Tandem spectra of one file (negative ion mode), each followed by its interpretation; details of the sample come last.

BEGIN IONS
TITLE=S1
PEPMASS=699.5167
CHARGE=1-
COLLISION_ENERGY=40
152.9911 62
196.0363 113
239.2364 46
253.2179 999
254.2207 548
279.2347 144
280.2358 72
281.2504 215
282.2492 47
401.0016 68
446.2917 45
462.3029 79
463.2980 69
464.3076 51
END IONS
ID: Composition C39H73NO7P-; not identified further. What was isolated is the M+1 isotope of that ion. Eluted at 784 s.

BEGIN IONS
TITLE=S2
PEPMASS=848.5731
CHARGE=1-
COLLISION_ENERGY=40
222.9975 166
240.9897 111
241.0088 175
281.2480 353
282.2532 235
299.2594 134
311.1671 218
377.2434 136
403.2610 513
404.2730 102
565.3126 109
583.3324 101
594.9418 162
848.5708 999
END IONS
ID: Ion formula probably C45H84O12P-. What was isolated is the M+1 isotope of that ion. Eluted at 785 s.

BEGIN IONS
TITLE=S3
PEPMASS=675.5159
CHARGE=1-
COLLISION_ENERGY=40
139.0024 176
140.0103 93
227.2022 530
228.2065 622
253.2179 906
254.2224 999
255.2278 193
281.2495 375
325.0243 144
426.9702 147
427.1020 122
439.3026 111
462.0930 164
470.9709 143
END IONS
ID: Composition C37H73NO7P-; not identified further. What was isolated is the M+1 isotope of that ion. Eluted at 784 s.

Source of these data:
MS platform: Agilent 6560 Ion Mobility
Run type: pooled QC
Method: negative mode, DDA, reversed phase lipidomics
This injection: material: Kidney; chromatography: Reversed phase; Thermo Hypersil GOLD aQ (100 x 2.1mm,1.9um)
Data set: Hypertonic stress promotes intracellular lipid accumulation via glutamine anaplerosis
